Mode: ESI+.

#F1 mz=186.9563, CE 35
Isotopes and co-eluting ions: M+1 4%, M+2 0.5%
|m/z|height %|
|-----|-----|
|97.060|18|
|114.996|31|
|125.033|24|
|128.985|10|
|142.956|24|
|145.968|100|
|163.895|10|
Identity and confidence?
Reads as inorganic or metal-containing ion. This scan alone may not settle the call. Confidence 0.78. RT = 849 s

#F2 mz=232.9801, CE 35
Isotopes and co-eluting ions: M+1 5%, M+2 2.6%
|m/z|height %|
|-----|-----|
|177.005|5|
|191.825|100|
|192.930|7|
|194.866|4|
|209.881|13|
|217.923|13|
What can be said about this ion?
Reads as inorganic or metal-containing ion. This scan alone may not settle the call. Confidence 0.78. RT = 851 s

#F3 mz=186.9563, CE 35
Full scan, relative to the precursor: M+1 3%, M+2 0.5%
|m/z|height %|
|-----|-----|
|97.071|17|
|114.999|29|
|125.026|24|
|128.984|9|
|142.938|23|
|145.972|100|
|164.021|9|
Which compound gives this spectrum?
Reads as inorganic or metal-containing ion. This scan alone may not settle the call. Confidence 0.78. RT = 851 s

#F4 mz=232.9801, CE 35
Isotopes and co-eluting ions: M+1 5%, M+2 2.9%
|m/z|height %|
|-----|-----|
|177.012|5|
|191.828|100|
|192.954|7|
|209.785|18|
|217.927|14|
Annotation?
Reads as inorganic or metal-containing ion. This scan alone may not settle the call. Confidence 0.78. RT = 853 s

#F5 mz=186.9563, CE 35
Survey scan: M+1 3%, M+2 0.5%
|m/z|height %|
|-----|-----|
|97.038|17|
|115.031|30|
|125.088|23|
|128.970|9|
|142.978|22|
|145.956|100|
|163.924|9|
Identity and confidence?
Reads as inorganic or metal-containing ion. This scan alone may not settle the call. Confidence 0.78. RT = 853 s

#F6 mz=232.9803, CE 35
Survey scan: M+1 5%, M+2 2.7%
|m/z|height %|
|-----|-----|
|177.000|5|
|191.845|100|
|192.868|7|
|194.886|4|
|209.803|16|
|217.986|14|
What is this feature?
Reads as inorganic or metal-containing ion. This scan alone may not settle the call. Confidence 0.78. RT = 855 s

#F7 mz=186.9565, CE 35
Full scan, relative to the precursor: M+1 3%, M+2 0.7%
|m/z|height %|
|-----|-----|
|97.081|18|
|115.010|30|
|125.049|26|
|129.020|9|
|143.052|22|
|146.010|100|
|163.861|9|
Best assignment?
Reads as inorganic or metal-containing ion. This scan alone may not settle the call. Confidence 0.78. RT = 856 s

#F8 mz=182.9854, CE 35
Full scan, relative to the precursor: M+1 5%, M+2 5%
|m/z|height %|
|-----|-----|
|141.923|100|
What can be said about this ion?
Reads as inorganic or metal-containing ion. Confidence 0.65. RT = 856 s

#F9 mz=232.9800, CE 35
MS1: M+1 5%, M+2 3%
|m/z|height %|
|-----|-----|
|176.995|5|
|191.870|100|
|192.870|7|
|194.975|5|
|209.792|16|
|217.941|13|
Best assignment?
Reads as inorganic or metal-containing ion. Confidence 0.80. RT = 858 s

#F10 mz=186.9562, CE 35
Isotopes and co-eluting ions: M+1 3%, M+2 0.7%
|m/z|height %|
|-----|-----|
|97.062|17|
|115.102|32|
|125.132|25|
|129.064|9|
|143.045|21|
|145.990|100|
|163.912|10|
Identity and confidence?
Reads as inorganic or metal-containing ion. This scan alone may not settle the call. Confidence 0.78. RT = 858 s

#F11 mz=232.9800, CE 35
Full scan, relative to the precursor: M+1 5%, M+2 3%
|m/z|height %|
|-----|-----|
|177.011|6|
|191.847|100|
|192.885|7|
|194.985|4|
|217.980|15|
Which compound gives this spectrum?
Reads as inorganic or metal-containing ion. This scan alone may not settle the call. Confidence 0.78. RT = 860 s

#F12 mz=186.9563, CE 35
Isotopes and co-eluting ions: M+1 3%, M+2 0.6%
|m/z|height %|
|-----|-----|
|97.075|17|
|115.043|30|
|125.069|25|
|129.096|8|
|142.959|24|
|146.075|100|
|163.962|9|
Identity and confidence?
Reads as inorganic or metal-containing ion. This scan alone may not settle the call. Confidence 0.78. RT = 860 s

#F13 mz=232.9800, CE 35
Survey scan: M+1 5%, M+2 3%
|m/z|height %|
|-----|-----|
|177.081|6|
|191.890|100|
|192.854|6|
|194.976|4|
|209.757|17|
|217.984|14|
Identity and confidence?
Reads as inorganic or metal-containing ion. This scan alone may not settle the call. Confidence 0.78. RT = 862 s

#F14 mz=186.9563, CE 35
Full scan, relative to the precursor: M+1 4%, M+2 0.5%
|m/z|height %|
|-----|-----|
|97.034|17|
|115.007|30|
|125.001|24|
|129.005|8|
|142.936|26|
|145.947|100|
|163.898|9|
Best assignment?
Reads as inorganic or metal-containing ion. This scan alone may not settle the call. Confidence 0.78. RT = 863 s

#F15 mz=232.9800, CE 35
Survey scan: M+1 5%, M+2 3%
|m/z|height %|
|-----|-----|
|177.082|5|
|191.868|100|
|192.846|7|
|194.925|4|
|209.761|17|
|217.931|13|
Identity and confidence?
Reads as inorganic or metal-containing ion. Confidence 0.80. RT = 865 s

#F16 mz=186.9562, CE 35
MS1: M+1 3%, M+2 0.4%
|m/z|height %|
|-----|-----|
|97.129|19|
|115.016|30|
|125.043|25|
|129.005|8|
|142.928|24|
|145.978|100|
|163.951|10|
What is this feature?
Reads as inorganic or metal-containing ion. This scan alone may not settle the call. Confidence 0.78. RT = 865 s

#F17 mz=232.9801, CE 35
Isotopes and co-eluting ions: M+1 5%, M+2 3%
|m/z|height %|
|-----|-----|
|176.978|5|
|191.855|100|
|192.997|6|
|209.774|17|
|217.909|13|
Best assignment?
Reads as inorganic or metal-containing ion. This scan alone may not settle the call. Confidence 0.78. RT = 867 s

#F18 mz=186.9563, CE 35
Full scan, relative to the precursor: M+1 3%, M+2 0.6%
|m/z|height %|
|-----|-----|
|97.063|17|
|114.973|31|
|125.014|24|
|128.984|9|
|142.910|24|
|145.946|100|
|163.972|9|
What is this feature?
Reads as inorganic or metal-containing ion. Confidence 0.65. RT = 867 s

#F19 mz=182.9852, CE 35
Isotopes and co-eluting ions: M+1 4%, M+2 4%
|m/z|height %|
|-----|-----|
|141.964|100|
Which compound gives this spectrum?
Reads as inorganic or metal-containing ion. Confidence 0.65. RT = 868 s

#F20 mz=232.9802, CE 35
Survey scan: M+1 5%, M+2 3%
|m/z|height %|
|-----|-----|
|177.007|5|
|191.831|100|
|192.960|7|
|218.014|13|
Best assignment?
Reads as inorganic or metal-containing ion. Confidence 0.80. RT = 869 s

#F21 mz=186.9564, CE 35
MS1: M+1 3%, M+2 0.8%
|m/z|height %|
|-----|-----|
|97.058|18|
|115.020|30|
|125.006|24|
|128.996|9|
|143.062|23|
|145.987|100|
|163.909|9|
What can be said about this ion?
Reads as inorganic or metal-containing ion. This scan alone may not settle the call. Confidence 0.78. RT = 869 s

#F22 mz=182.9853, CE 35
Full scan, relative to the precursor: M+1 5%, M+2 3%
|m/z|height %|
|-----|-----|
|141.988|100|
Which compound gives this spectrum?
Reads as inorganic or metal-containing ion. Confidence 0.65. RT = 870 s

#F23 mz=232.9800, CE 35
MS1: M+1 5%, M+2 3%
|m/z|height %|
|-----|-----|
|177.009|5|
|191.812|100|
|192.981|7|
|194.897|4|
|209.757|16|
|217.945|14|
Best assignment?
Reads as inorganic or metal-containing ion. This scan alone may not settle the call. Confidence 0.78. RT = 871 s

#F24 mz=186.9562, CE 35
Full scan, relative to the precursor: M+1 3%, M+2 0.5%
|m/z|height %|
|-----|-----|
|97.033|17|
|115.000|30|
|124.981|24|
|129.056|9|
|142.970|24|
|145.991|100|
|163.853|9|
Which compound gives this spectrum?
Reads as inorganic or metal-containing ion. This scan alone may not settle the call. Confidence 0.78. RT = 872 s

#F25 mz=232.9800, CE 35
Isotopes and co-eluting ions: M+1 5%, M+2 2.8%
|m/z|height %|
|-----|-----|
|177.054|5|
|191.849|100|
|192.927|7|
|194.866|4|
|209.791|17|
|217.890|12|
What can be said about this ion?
Reads as inorganic or metal-containing ion. Confidence 0.65. RT = 874 s

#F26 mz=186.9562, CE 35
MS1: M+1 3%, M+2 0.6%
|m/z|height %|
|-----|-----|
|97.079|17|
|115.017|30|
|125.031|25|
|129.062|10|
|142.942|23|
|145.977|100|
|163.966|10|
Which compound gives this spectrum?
Reads as inorganic or metal-containing ion. This scan alone may not settle the call. Confidence 0.78. RT = 874 s

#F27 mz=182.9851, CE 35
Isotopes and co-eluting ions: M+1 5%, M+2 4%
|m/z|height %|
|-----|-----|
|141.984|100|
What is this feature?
Reads as inorganic or metal-containing ion. Confidence 0.65. RT = 875 s

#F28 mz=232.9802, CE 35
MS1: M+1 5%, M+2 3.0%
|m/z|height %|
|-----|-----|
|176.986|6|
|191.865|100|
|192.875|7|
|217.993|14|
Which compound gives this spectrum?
Reads as inorganic or metal-containing ion. Confidence 0.80. RT = 876 s

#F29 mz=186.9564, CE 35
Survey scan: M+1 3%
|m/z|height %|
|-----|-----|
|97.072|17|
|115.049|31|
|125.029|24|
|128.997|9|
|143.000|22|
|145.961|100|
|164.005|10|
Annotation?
Reads as inorganic or metal-containing ion. This scan alone may not settle the call. Confidence 0.78. RT = 876 s

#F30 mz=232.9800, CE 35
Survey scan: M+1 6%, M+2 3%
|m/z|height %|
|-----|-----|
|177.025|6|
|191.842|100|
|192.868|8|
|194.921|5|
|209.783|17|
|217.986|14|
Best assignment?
Reads as inorganic or metal-containing ion. This scan alone may not settle the call. Confidence 0.78. RT = 878 s

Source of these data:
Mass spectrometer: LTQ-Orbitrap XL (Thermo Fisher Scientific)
This injection: a blank or control run
Dataset: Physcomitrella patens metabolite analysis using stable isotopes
